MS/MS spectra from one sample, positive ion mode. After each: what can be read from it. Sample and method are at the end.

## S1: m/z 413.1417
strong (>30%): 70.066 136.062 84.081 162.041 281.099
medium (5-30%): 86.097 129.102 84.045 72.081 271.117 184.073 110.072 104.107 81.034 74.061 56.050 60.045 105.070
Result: [M+H]+ of C15H20N6O8; best candidate, uncertain: N6-Threonylcarbamoyladenosine, CC(O)C(NC(=O)Nc1ncnc2c1ncn2C1OC(CO)C(O)C1O)C(=O)O. Observed at 121 s.
Candidates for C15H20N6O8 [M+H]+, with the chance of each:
- N6-Threonylcarbamoyladenosine, CC(O)C(NC(=O)Nc1ncnc2c1ncn2C1OC(CO)C(O)C1O)C(=O)O 0.68
- something else 0.32

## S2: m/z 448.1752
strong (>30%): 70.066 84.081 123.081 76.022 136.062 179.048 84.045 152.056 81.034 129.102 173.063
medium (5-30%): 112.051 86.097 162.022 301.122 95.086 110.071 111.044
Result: Ion formula probably C18H30N3O8S+. Observed at 118 s.

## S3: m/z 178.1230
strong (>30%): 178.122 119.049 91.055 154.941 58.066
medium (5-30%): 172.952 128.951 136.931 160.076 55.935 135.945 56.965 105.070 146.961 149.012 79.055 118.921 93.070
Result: Losses from the precursor: C3H9N to 119.049. Ion formula probably C11H16NO+. Observed at 119 s.

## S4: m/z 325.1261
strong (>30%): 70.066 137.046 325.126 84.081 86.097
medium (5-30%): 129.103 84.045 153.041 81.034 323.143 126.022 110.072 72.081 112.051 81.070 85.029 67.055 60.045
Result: Fragments with one fitting formula: 86.097 C5H12N+, 84.081 C5H10N+, 84.045 C4H6NO+, 81.034 C5H5O+, 70.066 C4H8N+. Often a marker: 86.097 (leucine or isoleucine immonium), 84.081 (lysine or pipecolate immonium), 84.045 (glutamate or glutamine fragment); isomers are possible. No formula scored well. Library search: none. Observed at 118 s.

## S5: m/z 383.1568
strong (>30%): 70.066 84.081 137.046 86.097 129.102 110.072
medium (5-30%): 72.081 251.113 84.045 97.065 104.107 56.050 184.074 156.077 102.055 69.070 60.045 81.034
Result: Ion formula probably C19H24N2NaO5+. This ion alone may not settle the call. Observed at 121 s.

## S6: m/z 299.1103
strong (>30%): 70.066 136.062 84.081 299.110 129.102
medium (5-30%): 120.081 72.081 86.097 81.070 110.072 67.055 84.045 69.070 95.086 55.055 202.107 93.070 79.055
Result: Fragments with one fitting formula: 120.081 C8H10N+, 86.097 C5H12N+, 84.081 C5H10N+, 72.081 C4H10N+, 70.066 C4H8N+. Often a marker: 120.081 (phenylalanine immonium), 86.097 (leucine or isoleucine immonium), 84.081 (lysine or pipecolate immonium); isomers are possible. No formula scored well. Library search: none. Observed at 118 s.

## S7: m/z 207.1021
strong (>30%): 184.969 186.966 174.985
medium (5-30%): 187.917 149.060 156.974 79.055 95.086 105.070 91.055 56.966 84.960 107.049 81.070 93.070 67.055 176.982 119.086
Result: Fragments with one fitting formula: 105.070 C8H9+, 95.086 C7H11+, 91.055 C7H7+, 81.070 C6H9+, 79.055 C6H7+. Often a marker: 91.055 (benzyl or tropylium); isomers are possible. No formula scored well. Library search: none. Observed at 119 s.

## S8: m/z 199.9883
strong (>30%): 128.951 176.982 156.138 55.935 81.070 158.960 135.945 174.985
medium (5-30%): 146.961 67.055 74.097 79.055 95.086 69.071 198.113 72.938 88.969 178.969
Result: Likely inorganic or metal-containing ion. Observed at 121 s.

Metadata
Organism or sample type: Mus musculus
Instrument: Q Exactive
Preparation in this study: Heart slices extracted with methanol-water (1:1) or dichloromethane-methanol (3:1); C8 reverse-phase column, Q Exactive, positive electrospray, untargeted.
Extract: methanol-water (1:1)
Latitude and longitude as deposited: 35.19 N, 97.44 W
Method: C8 column, positive mode, Q Exactive
Material: heart slices
Title: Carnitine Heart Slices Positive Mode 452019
